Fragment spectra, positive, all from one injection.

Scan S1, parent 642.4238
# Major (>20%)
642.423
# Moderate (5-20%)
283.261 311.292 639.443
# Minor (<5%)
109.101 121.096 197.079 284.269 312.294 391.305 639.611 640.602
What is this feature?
By mass alone: 121.096 C4H13N2O2+, 109.101 C8H13+. Retention time: 9.5 min.

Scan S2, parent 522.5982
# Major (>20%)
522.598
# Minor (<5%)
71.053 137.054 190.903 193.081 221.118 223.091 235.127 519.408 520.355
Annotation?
Ion formula probably C36H76N+. Retention time: 10.4 min.

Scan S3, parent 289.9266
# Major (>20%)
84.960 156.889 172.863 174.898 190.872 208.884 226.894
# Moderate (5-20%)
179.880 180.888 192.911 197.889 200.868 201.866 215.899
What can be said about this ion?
Reads as inorganic or metal-containing ion. Estimated probability 0.80. Retention time: 13.3 min.

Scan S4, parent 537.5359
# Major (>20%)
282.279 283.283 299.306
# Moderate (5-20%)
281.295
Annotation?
Tentatively N-[2-(hexadecanoylamino)ethyl]hexadecanamide, CCCCCCCCCCCCCCCC(=O)NCCNC(=O)CCCCCCCCCCCCCCC or a related isomer (C34H68N2O2, [M+H]+). Class: Fatty Acyls. Estimated probability 0.68. Retention time: 12.0 min.
Peaks:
- 299.306: C18H39N2O+
- 282.279: C18H36NO+
- 281.295: C18H37N2+
Possible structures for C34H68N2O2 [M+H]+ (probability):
- N-[2-(hexadecanoylamino)ethyl]hexadecanamide, CCCCCCCCCCCCCCCC(=O)NCCNC(=O)CCCCCCCCCCCCCCC 68%
- other 32%

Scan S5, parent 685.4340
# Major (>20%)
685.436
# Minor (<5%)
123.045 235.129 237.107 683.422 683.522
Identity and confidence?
The ion is C42H63NaO4P+. This ion alone may not settle the call. Retention time: 11.9 min.

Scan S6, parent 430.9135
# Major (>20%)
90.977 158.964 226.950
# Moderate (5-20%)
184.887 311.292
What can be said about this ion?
Reads as inorganic or metal-containing ion. Estimated probability 0.80. Retention time: 13.2 min.

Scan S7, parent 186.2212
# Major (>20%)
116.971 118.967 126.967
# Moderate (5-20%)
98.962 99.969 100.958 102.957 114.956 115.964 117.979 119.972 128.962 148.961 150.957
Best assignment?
Ion formula probably C12H28N+. The call may need more than this one scan. Much of the strong signal is not assigned to this ion. Retention time: 13.2 min.

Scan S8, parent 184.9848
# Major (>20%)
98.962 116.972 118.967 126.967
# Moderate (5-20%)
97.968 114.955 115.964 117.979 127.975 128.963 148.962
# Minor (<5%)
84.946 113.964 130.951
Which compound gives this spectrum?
Reads as inorganic or metal-containing ion. Estimated probability 0.80. Retention time: 13.2 min.

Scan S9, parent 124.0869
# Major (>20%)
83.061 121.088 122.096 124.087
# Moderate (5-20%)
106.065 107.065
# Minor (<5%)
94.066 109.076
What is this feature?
The ion is C6H10N3+. Retention time: 13.2 min.

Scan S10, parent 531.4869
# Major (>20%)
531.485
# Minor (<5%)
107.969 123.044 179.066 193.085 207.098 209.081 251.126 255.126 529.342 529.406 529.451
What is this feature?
The ion is C32H64N2NaO2+. This ion alone may not settle the call. Retention time: 11.2 min.

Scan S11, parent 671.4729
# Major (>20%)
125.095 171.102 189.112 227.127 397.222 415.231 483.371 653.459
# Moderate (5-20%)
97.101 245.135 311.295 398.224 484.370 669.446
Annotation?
Ion formula probably C37H67O10+. Retention time: 9.6 min.
Peaks:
- 653.459: C37H65O9+ loss of H2O
- 483.371: C28H51O6+
- 415.231: C21H35O8+
- 397.222: C21H33O7+
- 311.295: C20H39O2+
- 227.127: C12H19O4+
- 189.112: C9H17O4+
- 171.102: C9H15O3+
- 97.101: C7H13+

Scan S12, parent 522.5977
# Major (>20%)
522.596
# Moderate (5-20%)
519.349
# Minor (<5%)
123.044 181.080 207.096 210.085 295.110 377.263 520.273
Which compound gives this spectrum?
Ion formula probably C36H76N+. Retention time: 11.1 min.

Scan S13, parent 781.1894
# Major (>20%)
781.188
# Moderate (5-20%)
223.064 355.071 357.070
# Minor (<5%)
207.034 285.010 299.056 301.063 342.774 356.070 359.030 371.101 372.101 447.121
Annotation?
Reads as siloxane background ion. A better scan would help confirm this. Estimated probability 0.93. Retention time: 10.6 min.

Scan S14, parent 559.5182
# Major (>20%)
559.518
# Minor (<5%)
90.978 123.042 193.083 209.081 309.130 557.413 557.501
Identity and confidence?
The ion is C34H68N2NaO2+. This ion alone may not settle the call. Retention time: 12.0 min.

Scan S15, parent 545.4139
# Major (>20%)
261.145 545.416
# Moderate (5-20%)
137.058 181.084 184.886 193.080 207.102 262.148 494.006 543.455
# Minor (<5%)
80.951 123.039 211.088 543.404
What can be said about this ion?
Likely formula C32H58O5 ([M+Na]+, ion C32H58NaO5+). Estimated probability 0.84. Retention time: 10.4 min.
Peaks:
- 545.416: C32H58NaO5+ (precursor)
- 261.145: C14H22NaO3+
- 207.102: C12H15O3+
- 181.084: C8H14NaO3+
- 137.058: C6H10NaO2+
Possible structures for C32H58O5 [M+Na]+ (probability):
- CCCCCCCCCCCCCCCCCC(=O)OC1CCC(C)C23OC(C)C(CC(O)C12C)C3O (in silico) 4%
- CCCCCCCCCCCCCCCCCC(=O)OC1CCC(O)C2CC(=O)OC(C)CCCCC12 (in silico) 3%
- CCCCCCCCCCCCCCCCCOC1OC2OC3(C)CCC4C(C)CCC(C1C)C24OO3 (in silico) 3%
- other 90%

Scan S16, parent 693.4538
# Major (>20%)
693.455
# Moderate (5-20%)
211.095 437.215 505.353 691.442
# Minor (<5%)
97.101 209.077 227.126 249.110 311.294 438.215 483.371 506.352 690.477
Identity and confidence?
Ion formula probably C37H66NaO10+. Retention time: 9.6 min.
Peaks:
- 693.455: C37H66NaO10+ (precursor)
- 483.371: C28H51O6+
- 437.215: C21H34NaO8+
- 311.294: C20H39O2+
- 249.110: C12H18NaO4+
- 211.095: C9H16NaO4+
- 209.077: C9H14NaO4+
- 97.101: C7H13+

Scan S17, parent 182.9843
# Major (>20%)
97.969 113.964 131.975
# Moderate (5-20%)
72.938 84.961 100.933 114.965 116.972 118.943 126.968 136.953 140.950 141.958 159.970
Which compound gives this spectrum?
Reads as inorganic or metal-containing ion. Estimated probability 0.80. Retention time: 13.4 min.

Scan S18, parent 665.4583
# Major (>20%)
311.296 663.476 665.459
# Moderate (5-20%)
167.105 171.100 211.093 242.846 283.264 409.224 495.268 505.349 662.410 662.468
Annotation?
Ion formula probably C36H66NaO9+. Retention time: 9.7 min.
Peaks:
- 665.459: C36H66NaO9+ (precursor)
- 505.349: C28H50NaO6+
- 311.296: C20H39O2+
- 283.264: C18H35O2+
- 211.093: C9H16NaO4+
- 171.100: C7H16NaO3+
- 167.105: C8H16NaO2+

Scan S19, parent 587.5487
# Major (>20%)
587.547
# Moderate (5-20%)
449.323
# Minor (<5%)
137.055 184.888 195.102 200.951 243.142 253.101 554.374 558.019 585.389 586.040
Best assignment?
The ion is C36H72N2NaO2+. This ion alone may not settle the call. Retention time: 9.6 min.

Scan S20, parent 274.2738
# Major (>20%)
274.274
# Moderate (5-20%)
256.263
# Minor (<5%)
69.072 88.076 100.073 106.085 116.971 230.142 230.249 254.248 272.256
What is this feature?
The ion is C16H36NO2+. Retention time: 13.2 min.

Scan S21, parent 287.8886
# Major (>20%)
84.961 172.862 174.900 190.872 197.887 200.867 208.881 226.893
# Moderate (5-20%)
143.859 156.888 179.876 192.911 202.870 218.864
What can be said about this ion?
Reads as inorganic or metal-containing ion. Estimated probability 0.80. Retention time: 13.4 min.

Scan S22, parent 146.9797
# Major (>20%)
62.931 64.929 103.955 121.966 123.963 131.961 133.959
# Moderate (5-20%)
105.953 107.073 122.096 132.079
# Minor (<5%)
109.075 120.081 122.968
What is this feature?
Reads as inorganic or metal-containing ion. Estimated probability 0.80. Retention time: 13.2 min.

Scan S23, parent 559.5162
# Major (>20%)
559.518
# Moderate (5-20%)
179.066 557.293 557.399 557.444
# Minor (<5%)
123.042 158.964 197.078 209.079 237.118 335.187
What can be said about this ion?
Ion formula probably C34H68N2NaO2+. This ion alone may not settle the call. Retention time: 12.4 min.

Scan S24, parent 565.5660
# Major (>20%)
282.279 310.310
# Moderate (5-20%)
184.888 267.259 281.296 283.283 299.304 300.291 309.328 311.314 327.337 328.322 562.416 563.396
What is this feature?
[M+H]+ of C36H72N2O2; probably N-[2-(hexadecanoylamino)ethyl]octadecanamide, CCCCCCCCCCCCCCCCCC(=O)NCCNC(=O)CCCCCCCCCCCCCCC or a near isomer. Estimated probability 0.71. Retention time: 9.9 min.
Peaks:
- 328.322: C20H42NO2+
- 327.337: C20H43N2O+
- 310.310: C20H40NO+
- 309.328: C20H41N2+
- 300.291: C18H38NO2+
- 299.304: C18H39N2O+
- 282.279: C18H36NO+
- 281.296: C18H37N2+
Possible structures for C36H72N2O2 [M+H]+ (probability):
- N-[2-(hexadecanoylamino)ethyl]octadecanamide, CCCCCCCCCCCCCCCCCC(=O)NCCNC(=O)CCCCCCCCCCCCCCC 71%
- other 29%

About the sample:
Organism: Homo sapiens
Instrument: maXis
Study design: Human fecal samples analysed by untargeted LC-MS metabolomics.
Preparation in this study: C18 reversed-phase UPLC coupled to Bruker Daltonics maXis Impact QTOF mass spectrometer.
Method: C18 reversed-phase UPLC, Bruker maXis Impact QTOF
Material: feces
Title: ONR - Human- QTOF
MassIVE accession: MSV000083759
